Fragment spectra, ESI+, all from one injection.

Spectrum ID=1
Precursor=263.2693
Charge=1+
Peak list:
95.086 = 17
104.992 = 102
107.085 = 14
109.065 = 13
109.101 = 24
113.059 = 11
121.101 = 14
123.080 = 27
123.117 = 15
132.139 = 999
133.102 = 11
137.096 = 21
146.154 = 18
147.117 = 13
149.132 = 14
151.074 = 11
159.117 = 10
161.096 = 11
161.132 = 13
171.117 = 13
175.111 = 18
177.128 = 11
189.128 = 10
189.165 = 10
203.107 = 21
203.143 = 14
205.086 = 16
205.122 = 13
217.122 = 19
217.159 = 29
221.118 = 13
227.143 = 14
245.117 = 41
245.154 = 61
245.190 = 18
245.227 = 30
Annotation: Tentative composition C14H35N2O2+. It comes off at 13.0 min.
Peak assignments: 132.139 C7H18NO+

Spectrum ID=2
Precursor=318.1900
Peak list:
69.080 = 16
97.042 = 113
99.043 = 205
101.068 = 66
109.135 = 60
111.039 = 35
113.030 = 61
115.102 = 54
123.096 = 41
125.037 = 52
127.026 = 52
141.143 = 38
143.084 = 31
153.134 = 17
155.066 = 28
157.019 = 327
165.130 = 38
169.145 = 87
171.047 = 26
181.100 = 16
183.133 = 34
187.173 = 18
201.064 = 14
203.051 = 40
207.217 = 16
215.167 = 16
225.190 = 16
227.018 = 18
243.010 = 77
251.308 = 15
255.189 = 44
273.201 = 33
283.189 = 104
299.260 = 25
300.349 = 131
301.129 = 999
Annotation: Ion formula C15H28NO6+; adduct and structure open. This scan alone may not settle the call. Some main peaks are unassigned, so the spectrum may be mixed. It comes off at 13.2 min.

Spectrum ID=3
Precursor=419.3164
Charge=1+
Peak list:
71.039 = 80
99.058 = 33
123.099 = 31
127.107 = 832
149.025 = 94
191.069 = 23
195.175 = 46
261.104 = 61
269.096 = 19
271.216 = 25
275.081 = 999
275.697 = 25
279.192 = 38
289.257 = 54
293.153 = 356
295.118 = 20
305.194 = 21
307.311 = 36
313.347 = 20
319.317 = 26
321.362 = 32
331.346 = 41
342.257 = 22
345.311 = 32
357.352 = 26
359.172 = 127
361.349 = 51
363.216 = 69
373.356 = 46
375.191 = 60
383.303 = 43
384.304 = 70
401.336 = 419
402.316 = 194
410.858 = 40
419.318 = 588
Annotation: Ion formula C26H43O4+; adduct and structure open. This scan alone may not settle the call. Some main peaks are unassigned, so the spectrum may be mixed. It comes off at 13.4 min.

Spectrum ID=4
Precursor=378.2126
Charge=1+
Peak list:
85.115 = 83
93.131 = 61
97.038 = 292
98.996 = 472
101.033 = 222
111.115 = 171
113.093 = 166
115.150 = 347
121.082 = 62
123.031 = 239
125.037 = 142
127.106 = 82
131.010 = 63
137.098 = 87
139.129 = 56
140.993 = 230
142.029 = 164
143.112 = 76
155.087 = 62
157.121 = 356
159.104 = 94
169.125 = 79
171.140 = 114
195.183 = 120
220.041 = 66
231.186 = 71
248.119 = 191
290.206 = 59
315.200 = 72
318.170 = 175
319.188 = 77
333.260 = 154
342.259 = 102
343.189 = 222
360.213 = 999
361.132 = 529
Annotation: Tentative composition C17H32NO8+. This scan alone may not settle the call. It comes off at 13.4 min.

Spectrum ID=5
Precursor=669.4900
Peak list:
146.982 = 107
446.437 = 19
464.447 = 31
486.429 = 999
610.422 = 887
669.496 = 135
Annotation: C35H71N2NaO6P+; most likely C35H71N2O6P as [M+Na]+. No structure assigned. It comes off at 13.6 min.
Peak assignments: 669.496 precursor; 610.422 C32H62NNaO6P+ (C3H9N lost); 146.982 C2H5NaO4P+

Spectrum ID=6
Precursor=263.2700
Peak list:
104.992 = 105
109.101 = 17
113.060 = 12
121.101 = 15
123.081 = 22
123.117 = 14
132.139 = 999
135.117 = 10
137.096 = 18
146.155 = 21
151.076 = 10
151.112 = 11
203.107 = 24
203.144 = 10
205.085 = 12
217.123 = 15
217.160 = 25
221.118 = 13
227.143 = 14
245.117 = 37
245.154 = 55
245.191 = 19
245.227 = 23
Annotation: Tentative composition C14H35N2O2+. It comes off at 13.7 min.
Peak assignments: 132.139 C7H18NO+

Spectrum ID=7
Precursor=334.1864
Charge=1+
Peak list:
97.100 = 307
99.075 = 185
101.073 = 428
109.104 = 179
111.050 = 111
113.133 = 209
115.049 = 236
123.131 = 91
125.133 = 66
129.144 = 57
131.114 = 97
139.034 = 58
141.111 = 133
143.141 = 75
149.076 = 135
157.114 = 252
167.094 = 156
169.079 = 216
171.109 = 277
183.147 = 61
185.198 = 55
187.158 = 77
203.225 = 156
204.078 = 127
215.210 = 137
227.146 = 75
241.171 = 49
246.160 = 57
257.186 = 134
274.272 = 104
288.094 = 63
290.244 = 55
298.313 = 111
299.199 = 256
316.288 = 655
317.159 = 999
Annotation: Fragments with one fitting formula: 125.133 C9H17+, 113.133 C8H17+. It comes off at 13.8 min.

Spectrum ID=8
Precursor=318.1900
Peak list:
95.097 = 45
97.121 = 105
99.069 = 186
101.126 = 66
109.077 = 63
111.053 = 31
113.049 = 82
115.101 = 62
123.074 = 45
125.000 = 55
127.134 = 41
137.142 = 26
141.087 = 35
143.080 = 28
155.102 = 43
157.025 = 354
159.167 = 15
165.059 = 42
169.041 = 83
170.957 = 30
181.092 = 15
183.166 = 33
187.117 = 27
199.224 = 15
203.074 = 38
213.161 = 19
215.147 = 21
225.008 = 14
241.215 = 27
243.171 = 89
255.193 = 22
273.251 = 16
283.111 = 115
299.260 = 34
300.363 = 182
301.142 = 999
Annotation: Ion formula C15H28NO6+; adduct and structure open. This scan alone may not settle the call. Some main peaks are unassigned, so the spectrum may be mixed. It comes off at 14.0 min.

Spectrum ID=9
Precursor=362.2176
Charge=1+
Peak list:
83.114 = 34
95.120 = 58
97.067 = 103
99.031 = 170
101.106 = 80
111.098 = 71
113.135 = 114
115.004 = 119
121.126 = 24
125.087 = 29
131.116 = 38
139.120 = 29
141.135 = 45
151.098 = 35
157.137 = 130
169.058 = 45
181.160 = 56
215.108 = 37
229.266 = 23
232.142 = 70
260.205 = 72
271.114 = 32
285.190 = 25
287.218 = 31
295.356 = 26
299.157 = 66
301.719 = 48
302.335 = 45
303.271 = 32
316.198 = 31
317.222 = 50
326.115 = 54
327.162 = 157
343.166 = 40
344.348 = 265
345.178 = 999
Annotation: Tentative composition C17H32NO7+. This scan alone may not settle the call. It comes off at 14.0 min.

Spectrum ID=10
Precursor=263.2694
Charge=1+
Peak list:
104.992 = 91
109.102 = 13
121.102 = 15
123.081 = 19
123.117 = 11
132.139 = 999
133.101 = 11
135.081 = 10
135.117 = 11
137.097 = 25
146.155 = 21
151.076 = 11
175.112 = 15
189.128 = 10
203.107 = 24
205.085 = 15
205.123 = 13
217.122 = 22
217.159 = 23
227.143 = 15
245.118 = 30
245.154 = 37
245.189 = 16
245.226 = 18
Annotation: Tentative composition C14H35N2O2+. It comes off at 14.2 min.
Peak assignments: 132.139 C7H18NO+

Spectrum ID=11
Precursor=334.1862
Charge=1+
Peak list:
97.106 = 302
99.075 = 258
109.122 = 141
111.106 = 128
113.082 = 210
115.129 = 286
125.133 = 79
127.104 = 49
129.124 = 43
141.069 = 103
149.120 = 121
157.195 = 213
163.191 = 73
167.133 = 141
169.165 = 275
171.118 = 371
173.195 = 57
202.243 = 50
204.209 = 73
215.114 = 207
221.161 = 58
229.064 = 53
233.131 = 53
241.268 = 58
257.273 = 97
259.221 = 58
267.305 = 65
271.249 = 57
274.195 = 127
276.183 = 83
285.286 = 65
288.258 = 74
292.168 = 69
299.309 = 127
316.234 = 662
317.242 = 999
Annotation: Fragments with one fitting formula: 171.118 C13H15+, 125.133 C9H17+, 113.082 C4H9N4+. It comes off at 14.3 min.

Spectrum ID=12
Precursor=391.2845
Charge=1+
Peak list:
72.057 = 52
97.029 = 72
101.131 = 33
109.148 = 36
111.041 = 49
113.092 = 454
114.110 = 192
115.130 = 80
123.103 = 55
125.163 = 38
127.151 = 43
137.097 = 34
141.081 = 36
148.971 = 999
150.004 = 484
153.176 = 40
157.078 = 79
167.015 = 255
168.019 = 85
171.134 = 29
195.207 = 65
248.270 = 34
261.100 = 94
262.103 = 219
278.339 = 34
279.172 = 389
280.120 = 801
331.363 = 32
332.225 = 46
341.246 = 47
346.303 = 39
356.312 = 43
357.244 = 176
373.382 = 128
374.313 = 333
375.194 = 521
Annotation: Tentative composition C24H39O4+. Some main peaks are unassigned, so the spectrum may be mixed. It comes off at 14.4 min.

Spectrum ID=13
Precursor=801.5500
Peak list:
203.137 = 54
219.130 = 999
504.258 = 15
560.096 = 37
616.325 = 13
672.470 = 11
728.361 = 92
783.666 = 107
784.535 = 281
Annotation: Tentative composition C48H73N4O6+. This scan alone may not settle the call. Some main peaks are unassigned, so the spectrum may be mixed. It comes off at 14.4 min.

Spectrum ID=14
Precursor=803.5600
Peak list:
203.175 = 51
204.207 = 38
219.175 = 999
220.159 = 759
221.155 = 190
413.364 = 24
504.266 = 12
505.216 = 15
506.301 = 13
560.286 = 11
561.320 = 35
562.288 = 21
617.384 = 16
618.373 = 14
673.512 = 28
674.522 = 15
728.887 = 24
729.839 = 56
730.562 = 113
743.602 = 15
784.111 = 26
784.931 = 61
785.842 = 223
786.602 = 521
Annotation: Tentative composition C48H73N4O6+. The selected precursor is its M+2 isotope peak. It comes off at 14.5 min.

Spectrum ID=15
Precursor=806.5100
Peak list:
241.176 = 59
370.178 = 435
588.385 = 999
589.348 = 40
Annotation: C48H69N3NaO6+; most likely C48H69N3O6 as [M+Na]+. No structure assigned. Class: Benzene and substituted derivatives. This scan alone may not settle the call. It comes off at 14.5 min.
Chance of each structure for C48H69N3O6 [M+Na]+: Irganox 3114, CC(C)(C)c1cc(Cn2c(=O)n(Cc3cc(C(C)(C)C)c(O)c(C(C)(C)C)c3)c(=O)n(Cc3cc(C(C)(C)C)c(O)c(C(C)(C)C)c3)c2=O)cc(C(C)(C)C)c1O (30%); something else (70%)
Peak assignments: 589.348 C35H50NaO6+

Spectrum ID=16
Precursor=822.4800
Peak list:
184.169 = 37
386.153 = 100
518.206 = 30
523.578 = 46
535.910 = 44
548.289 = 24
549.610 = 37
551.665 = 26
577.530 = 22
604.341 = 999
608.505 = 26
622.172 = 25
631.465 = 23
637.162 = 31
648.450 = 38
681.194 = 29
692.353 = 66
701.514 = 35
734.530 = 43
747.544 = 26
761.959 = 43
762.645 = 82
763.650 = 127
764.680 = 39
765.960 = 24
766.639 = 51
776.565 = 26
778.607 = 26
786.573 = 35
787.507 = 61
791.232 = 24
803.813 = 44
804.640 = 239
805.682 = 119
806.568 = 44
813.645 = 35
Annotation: [M+K]+ of C48H69N3O6; a weak lead is Irganox 3114, CC(C)(C)c1cc(Cn2c(=O)n(Cc3cc(C(C)(C)C)c(O)c(C(C)(C)C)c3)c(=O)n(Cc3cc(C(C)(C)C)c(O)c(C(C)(C)C)c3)c2=O)cc(C(C)(C)C)c1O or something close to it. Another ion of the same compound would help confirm this. It comes off at 14.5 min.

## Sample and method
Organism: Homo sapiens
Acquired on: LTQ Velos ETD
Sample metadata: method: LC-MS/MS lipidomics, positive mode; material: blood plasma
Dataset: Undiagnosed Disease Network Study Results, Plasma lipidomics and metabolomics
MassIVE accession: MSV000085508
